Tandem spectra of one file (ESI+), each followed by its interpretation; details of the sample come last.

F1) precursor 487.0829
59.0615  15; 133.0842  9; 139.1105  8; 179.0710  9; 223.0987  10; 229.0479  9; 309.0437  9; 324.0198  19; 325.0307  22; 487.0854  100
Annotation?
Tentatively Hyperoside, O=c1c(OC2OC(CO)C(O)C(O)C2O)c(-c2ccc(O)c(O)c2)oc2cc(O)cc(O)c12 or a related isomer (C21H20O12, [M+Na]+). tR 2.6 min.

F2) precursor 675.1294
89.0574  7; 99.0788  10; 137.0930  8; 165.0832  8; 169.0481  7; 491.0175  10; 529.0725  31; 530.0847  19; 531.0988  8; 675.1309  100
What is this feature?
Neutral losses: C6H10O4 to 529.0725. Formula: undetermined. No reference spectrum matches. tR 2.7 min.

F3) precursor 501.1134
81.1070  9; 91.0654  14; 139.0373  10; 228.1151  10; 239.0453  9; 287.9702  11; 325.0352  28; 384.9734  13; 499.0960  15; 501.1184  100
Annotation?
Best ion formula, uncertain: C22H17ClF3N8O+. Estimated probability 0.61. tR 2.7 min.
Structure candidates for C22H16ClF3N8O [M+H]+, most likely first: CC(Nc1nc(N)nc(N)c1C#N)c1nc2cccc(Cl)c2c(=O)n1-c1cccc(C(F)(F)F)c1 0.16; something else 0.84
Annotated peaks: 501.1184: C22H17ClF3N8O+ (precursor); 91.0654: C3H8FN2+

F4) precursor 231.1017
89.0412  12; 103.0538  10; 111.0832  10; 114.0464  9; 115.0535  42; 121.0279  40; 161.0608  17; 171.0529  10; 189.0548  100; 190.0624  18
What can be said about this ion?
C14H15O3+; most likely C14H14O3 as [M+H]+. No structure assigned. Estimated probability 0.83. tR 2.8 min.
Structure candidates for C14H14O3 [M+H]+, most likely first: 2-methyl-5-propan-2-yloxynaphthalene-1,4-dione, CC1=CC(=O)c2c(OC(C)C)cccc2C1=O 0.35; something else 0.65
Annotated peaks: 190.0624: C11H10O3+•; 189.0548: C11H9O3+; 121.0279: C7H5O2+; 115.0535: C9H7+; 103.0538: C8H7+

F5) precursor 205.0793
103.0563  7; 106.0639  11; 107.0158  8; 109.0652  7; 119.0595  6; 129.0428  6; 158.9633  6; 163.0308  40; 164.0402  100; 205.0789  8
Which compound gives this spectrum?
C11H13N2S+; most likely C11H12N2S as [M+H]+. No structure assigned. This scan alone may not settle the call. Estimated probability 0.92. tR 3.4 min.
Structure candidates for C11H12N2S [M+H]+, most likely first: 6-methyl-2-prop-2-enylsulfanyl-1H-benzimidazole, C=CCSc1nc2ccc(C)cc2[nH]1 0.34; 4-methyl-2-prop-2-enylsulfanyl-1H-benzimidazole, C=CCSc1nc2c(C)cccc2[nH]1 0.04; something else 0.62
Annotated peaks: 205.0789: C11H13N2S+ (precursor); 164.0402: C8H8N2S+•; 119.0595: C7H7N2+; 106.0639: C7H8N+

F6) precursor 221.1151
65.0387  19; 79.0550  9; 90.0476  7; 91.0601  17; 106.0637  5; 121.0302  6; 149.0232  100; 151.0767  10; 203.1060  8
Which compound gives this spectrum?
Ranked ion formulas (unconfirmed): C13H17O3+ 0.61. Assuming C13H17O3+: peaks explained: 203.1060 C13H15O2+, 149.0232 C8H5O3+, 79.0550 C6H7+, 65.0387 C5H5+. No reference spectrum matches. tR 3.7 min.

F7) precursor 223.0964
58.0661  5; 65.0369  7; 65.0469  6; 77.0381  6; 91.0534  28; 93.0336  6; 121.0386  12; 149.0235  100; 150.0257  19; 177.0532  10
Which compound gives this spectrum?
C12H15O4+; most likely C12H14O4 as [M+H]+. No structure assigned. Class: Benzene and substituted derivatives. This scan alone may not settle the call. Estimated probability 0.87. tR 3.7 min.
Structure candidates for C12H14O4 [M+H]+, most likely first: Diethyl phthalate, CCOC(=O)c1ccccc1C(=O)OCC 0.35; Monobutyl phthalate, CCCCOC(=O)c1ccccc1C(=O)O 0.10; something else 0.55
Annotated peaks: 177.0532: C10H9O3+; 149.0235: C8H5O3+; 93.0336: C6H5O+; 91.0534: C7H7+; 77.0381: C6H5+

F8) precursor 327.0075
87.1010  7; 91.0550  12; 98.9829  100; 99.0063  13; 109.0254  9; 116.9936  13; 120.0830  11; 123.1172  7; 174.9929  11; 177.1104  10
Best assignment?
C9H19Cl3O4P+; most likely C9H18Cl3O4P as [M+H]+. No structure assigned. This scan alone may not settle the call. Estimated probability 0.79. tR 4.1 min.
Structure candidates for C9H18Cl3O4P [M+H]+, most likely first: Tris(1-chloro-2-propyl)phosphate, CC(CCl)OP(=O)(OC(C)CCl)OC(C)CCl 0.31; Tris(2-chloropropyl) phosphate, CC(Cl)COP(=O)(OCC(C)Cl)OCC(C)Cl 0.18; bis(1-chloropropan-2-yl) 2-chloropropyl phosphate, CC(Cl)COP(=O)(OC(C)CCl)OC(C)CCl 0.03; 1-chloropropan-2-yl bis(3-chloropropyl) phosphate, CC(CCl)OP(=O)(OCCCCl)OCCCCl 0.03; something else 0.45
Annotated peaks: 123.1172: C9H15+; 98.9829: H4O4P+; 91.0550: C7H7+

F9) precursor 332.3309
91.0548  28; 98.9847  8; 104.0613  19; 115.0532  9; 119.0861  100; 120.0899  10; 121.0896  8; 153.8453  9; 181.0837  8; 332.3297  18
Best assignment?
Tentatively dodecyl-[(4-ethylphenyl)methyl]-dimethylazanium, CCCCCCCCCCCC[N+](C)(C)Cc1ccc(CC)cc1 or a related isomer (C23H42N, [M]+). Class: Benzene and substituted derivatives. This scan alone may not settle the call. Estimated probability 0.67. tR 5.2 min.
Structure candidates for C23H42N [M]+, most likely first: dodecyl-[(4-ethylphenyl)methyl]-dimethylazanium, CCCCCCCCCCCC[N+](C)(C)Cc1ccc(CC)cc1 0.67; something else 0.33
Annotated peaks: 332.3297: C23H42N+ (precursor); 119.0861: C9H11+; 104.0613: C8H8+•; 91.0548: C7H7+

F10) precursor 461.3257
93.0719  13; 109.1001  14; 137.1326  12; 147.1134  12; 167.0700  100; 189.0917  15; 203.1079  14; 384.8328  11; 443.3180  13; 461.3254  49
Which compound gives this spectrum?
Best ion formula, uncertain: C28H45O5+. Estimated probability 0.87. tR 5.9 min.
Annotated peaks: 461.3254: C28H45O5+ (precursor); 443.3180: C28H43O4+; 203.1079: C13H15O2+; 189.0917: C12H13O2+; 167.0700: C9H11O3+; 137.1326: C10H17+; 109.1001: C8H13+

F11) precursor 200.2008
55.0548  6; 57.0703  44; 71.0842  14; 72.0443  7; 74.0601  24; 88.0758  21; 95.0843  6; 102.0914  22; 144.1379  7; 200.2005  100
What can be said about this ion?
[M+H]+ of C12H25NO; probably Dodecanamide, CCCCCCCCCCCC(N)=O or a near isomer. Estimated probability 0.73. tR 6.3 min.
Structure candidates for C12H25NO [M+H]+, most likely first: Dodecanamide, CCCCCCCCCCCC(N)=O 0.73; something else 0.27
Annotated peaks: 200.2005: C12H26NO+ (precursor); 144.1379: C8H18NO+; 102.0914: C5H12NO+; 95.0843: C7H11+; 88.0758: C4H10NO+; 74.0601: C3H8NO+; 72.0443: C3H6NO+; 71.0842: C5H11+; 57.0703: C4H9+; 55.0548: C4H7+

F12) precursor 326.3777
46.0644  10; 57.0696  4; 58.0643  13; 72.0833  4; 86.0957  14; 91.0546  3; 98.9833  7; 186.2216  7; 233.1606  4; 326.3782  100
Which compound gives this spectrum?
Best ion formula, uncertain: C22H48N+. tR 6.5 min.

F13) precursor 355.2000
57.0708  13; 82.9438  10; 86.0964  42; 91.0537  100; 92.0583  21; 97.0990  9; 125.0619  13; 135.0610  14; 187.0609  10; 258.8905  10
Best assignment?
Best ion formula, uncertain: C21H27N2O3+. Estimated probability 0.85. tR 6.5 min.
Annotated peaks: 91.0537: C7H7+; 86.0964: C5H12N+; 57.0708: C4H9+

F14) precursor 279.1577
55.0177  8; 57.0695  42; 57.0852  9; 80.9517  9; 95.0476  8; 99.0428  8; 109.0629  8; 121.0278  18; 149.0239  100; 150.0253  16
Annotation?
C16H23O4+; most likely C16H22O4 as [M+H]+. No structure assigned. Class: Benzene and substituted derivatives. Estimated probability 0.88. tR 6.6 min.
Structure candidates for C16H22O4 [M+H]+, most likely first: O=C1CCC2(CC1)OOC1(O2)C2CC3CC(C2)CC1C3 0.16; Dibutyl phthalate, CCCCOC(=O)c1ccccc1C(=O)OCCCC 0.15; Diisobutyl phthalate, CC(C)COC(=O)c1ccccc1C(=O)OCC(C)C 0.11; Butyl isobutyl phthalate, CCCCOC(=O)c1ccccc1C(=O)OCC(C)C 0.04; something else 0.54
Annotated peaks: 149.0239: C8H5O3+; 121.0278: C7H5O2+; 99.0428: C5H7O2+; 57.0695: C4H9+; 55.0177: C3H3O+

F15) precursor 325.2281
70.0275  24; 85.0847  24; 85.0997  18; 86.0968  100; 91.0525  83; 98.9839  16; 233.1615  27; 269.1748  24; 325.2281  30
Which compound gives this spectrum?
Small ions: 86.0968 C5H12N+, 70.0275 C3H4NO+. Possible markers: 86.0968 (leucine or isoleucine immonium). Formula: undetermined. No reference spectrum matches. tR 6.7 min.

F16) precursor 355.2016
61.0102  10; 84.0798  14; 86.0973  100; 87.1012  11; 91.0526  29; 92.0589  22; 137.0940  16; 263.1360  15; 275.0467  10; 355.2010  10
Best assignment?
Best ion formula, uncertain: C21H27N2O3+. This scan alone may not settle the call. Estimated probability 0.83. tR 6.9 min.
Annotated peaks: 355.2010: C21H27N2O3+ (precursor); 86.0973: C5H12N+; 84.0798: C5H10N+

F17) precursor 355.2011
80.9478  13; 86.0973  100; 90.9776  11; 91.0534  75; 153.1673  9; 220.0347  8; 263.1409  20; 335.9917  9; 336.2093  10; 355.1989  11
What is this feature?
Best ion formula, uncertain: C21H27N2O3+. This scan alone may not settle the call. Estimated probability 0.69. tR 7.5 min.
Annotated peaks: 355.1989: C21H27N2O3+ (precursor); 263.1409: C19H19O+; 91.0534: C7H7+; 86.0973: C5H12N+

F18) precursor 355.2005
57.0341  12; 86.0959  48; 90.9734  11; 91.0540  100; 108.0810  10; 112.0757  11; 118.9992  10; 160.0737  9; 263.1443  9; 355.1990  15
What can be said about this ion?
Best ion formula, uncertain: C21H27N2O3+. This scan alone may not settle the call. Estimated probability 0.83. tR 8.0 min.
Annotated peaks: 355.1990: C21H27N2O3+ (precursor); 263.1443: C19H19O+; 112.0757: C6H10NO+; 108.0810: C7H10N+; 91.0540: C7H7+; 86.0959: C5H12N+; 57.0341: C3H5O+

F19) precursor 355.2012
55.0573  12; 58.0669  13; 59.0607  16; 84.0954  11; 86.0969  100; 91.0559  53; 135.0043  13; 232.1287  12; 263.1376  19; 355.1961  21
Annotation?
Best ion formula, uncertain: C21H27N2O3+. Estimated probability 0.79. tR 8.4 min.
Annotated peaks: 263.1376: C14H19N2O3+; 86.0969: C5H12N+; 59.0607: C2H7N2+

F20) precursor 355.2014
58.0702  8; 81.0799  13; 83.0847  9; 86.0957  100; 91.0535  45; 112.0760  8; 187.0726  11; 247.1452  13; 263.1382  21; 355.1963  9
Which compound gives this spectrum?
Composition C21H27N2O3+; not identified further. This scan alone may not settle the call. Estimated probability 0.93. tR 8.8 min.
Annotated peaks: 263.1382: C14H19N2O3+; 247.1452: C14H19N2O2+; 112.0760: C6H10NO+; 91.0535: C7H7+; 86.0957: C5H12N+; 83.0847: C6H11+

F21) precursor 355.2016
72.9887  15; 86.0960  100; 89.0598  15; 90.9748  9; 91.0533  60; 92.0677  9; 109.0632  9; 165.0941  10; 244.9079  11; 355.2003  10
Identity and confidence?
Small ions: 89.0598 C4H9O2+, 86.0960 C5H12N+. Possible markers: 89.0598 (polyethylene glycol unit), 86.0960 (leucine or isoleucine immonium). Formula: undetermined. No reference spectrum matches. tR 9.4 min.

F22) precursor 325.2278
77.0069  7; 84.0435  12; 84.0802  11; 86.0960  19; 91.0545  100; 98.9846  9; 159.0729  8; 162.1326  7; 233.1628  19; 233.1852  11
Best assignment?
Likely Denatonium, CC[N+](CC)(CC(=O)Nc1c(C)cccc1C)Cc1ccccc1 (C21H29N2O, [M]+). Estimated probability 0.85. tR 9.7 min.
Structure candidates for C21H29N2O [M]+, most likely first: Denatonium, CC[N+](CC)(CC(=O)Nc1c(C)cccc1C)Cc1ccccc1 0.85; something else 0.15
Annotated peaks: 233.1628: C14H21N2O+; 91.0545: C7H7+ benzyl/tropylium; 86.0960: C5H12N+; 84.0802: C5H10N+; 84.0435: C4H6NO+

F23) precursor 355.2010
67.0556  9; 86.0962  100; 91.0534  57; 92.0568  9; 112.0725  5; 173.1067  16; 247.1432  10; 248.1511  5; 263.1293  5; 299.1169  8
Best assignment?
Best ion formula, uncertain: C21H27N2O3+. This scan alone may not settle the call. Estimated probability 0.89. tR 10.3 min.
Annotated peaks: 247.1432: C14H19N2O2+; 173.1067: C11H13N2+; 91.0534: C7H7+; 86.0962: C5H12N+

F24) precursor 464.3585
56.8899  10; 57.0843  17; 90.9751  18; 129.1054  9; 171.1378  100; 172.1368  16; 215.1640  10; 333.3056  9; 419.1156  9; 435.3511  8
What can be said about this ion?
Tentatively Tetraethylene glycol di(2-ethylhexanoate), CCCCC(CC)C(=O)OCCOCCOCCOCCOC(=O)C(CC)CCCC (C24H46O7, [M+NH4]+). Estimated probability 0.52. tR 10.3 min.
Structure candidates for C24H46O7 [M+NH4]+, most likely first: Tetraethylene glycol di(2-ethylhexanoate), CCCCC(CC)C(=O)OCCOCCOCCOCCOC(=O)C(CC)CCCC 0.52; 2-[2-[2-(2-octanoyloxyethoxy)ethoxy]ethoxy]ethyl octanoate, CCCCCCCC(=O)OCCOCCOCCOCCOC(=O)CCCCCCC 0.04; CC(C)CCCCC(=O)OCCOCCOCCOCCOC(=O)CCCCC(C)C 0.04; CCCCCCCC(=O)OCCOCCOCCOCCOC(=O)C(CC)CCCC 0.04; something else 0.36
Annotated peaks: 215.1640: C12H23O3+; 171.1378: C10H19O2+

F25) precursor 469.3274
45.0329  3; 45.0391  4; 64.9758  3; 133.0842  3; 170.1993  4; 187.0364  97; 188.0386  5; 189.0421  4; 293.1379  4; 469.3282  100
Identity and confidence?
Best ion formula, uncertain: C28H46NaO4+. This ion alone may not settle the call. Estimated probability 0.89. tR 11.3 min.
Annotated peaks: 469.3282: C28H46NaO4+ (precursor); 187.0364: C9H8NaO3+

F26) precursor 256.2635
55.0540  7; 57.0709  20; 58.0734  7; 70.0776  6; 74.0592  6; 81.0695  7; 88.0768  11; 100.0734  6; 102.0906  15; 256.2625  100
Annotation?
C16H34NO+; most likely C16H33NO as [M+H]+. No structure assigned. Estimated probability 0.90. tR 11.8 min.
Structure candidates for C16H33NO [M+H]+, most likely first: Palmitamide, CCCCCCCCCCCCCCCC(N)=O 0.11; something else 0.89
Annotated peaks: 256.2625: C16H34NO+ (precursor); 102.0906: C5H12NO+; 88.0768: C4H10NO+; 81.0695: C6H9+; 74.0592: C3H8NO+; 57.0709: C4H9+; 55.0540: C4H7+

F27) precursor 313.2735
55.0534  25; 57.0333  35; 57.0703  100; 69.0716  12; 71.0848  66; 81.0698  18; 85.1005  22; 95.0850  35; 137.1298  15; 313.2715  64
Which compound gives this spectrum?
Likely the lipid MG 16:0 (C19H38O4, [M+H-H2O]+). Estimated probability 0.86. tR 12.4 min.
Annotated peaks: 313.2715: C19H37O3+ (precursor); 95.0850: C7H11+; 85.1005: C6H13+; 81.0698: C6H9+; 71.0848: C5H11+; 57.0703: C4H9+; 57.0333: C3H5O+; 55.0534: C4H7+

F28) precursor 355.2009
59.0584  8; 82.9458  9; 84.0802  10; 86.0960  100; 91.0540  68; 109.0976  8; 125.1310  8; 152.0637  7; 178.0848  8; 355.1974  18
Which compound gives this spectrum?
Composition C21H27N2O3+; not identified further. This scan alone may not settle the call. Estimated probability 0.91. tR 12.9 min.
Annotated peaks: 355.1974: C21H27N2O3+ (precursor); 178.0848: C10H12NO2+; 91.0540: C7H7+; 86.0960: C5H12N+; 84.0802: C5H10N+

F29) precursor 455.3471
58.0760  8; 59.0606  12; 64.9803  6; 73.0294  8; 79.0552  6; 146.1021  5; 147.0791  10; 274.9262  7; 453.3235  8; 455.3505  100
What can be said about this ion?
Composition C28H48NaO3+; not identified further. This ion alone may not settle the call. tR 13.1 min.

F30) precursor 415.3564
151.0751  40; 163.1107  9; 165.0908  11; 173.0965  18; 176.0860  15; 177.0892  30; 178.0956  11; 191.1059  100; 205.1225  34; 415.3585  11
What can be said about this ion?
Best ion formula, uncertain: C28H47O2+. Estimated probability 0.55. tR 13.2 min.
Structure candidates for C28H46O2 [M+H]+, most likely first: CC(=CCC1=CC(=O)C(C)=C(C)C1=O)CCCC(C)CCCC(C)CCCC(C)C 0.09; CC(C)=CCCC(C)CCCC(C)CCCC1(C)CCc2cc(O)c(C)c(C)c2O1 0.08; something else 0.83
Annotated peaks: 415.3585: C28H47O2+ (precursor); 205.1225: C13H17O2+; 191.1059: C12H15O2+; 173.0965: C12H13O+; 165.0908: C10H13O2+; 163.1107: C11H15O+; 151.0751: C9H11O2+

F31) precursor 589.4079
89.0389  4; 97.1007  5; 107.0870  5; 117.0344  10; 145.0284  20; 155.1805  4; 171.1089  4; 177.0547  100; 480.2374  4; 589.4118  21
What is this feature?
C35H57O7+; most likely C35H56O7 as [M+H]+. No structure assigned. Estimated probability 0.70. tR 13.2 min.
Structure candidates for C35H56O7 [M+H]+, most likely first: COc1cc(C=CC(=O)OCC2COC(=O)CCCCCCCCCCCCCCCCCCCCCO2)ccc1O 0.40; something else 0.60
Annotated peaks: 589.4118: C35H57O7+ (precursor); 177.0547: C10H9O3+; 145.0284: C9H5O2+; 117.0344: C8H5O+; 97.1007: C7H13+; 89.0389: C7H5+

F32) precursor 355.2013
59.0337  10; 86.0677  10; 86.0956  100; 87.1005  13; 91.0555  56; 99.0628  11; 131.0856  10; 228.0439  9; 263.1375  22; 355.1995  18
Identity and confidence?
Best ion formula, uncertain: C21H27N2O3+. Estimated probability 0.86. tR 13.4 min.
Annotated peaks: 355.1995: C21H27N2O3+ (precursor); 263.1375: C14H19N2O3+; 131.0856: C10H11+; 86.0956: C5H12N+

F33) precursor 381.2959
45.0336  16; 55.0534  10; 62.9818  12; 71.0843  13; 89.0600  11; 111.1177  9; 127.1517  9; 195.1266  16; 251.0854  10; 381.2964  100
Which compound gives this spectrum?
Composition C21H42NaO4+; not identified further. This ion alone may not settle the call. tR 13.5 min.

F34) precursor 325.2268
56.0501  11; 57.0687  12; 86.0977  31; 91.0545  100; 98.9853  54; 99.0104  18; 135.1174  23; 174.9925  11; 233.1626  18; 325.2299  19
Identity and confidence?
Composition C21H29N2O+; not identified further. tR 13.7 min.

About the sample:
Species: Nepenthes x ventrata
Instrument: Bruker Daltonics maXis series
Preparation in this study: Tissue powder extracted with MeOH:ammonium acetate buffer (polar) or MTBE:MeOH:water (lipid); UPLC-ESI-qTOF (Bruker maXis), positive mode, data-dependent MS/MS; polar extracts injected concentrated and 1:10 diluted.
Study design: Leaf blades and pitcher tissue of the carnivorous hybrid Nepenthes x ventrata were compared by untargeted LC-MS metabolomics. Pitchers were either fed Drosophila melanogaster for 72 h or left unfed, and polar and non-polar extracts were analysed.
Material: leaf blade
Method: diluted 1:10 injection, positive mode
Treatment: untreated (no prey)
Time: 72 h
Extract: non-polar (MTBE)
Project: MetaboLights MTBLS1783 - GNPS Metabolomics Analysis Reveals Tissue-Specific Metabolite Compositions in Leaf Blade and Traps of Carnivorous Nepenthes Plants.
Keywords: GNPS Metabolomics MetaboLights
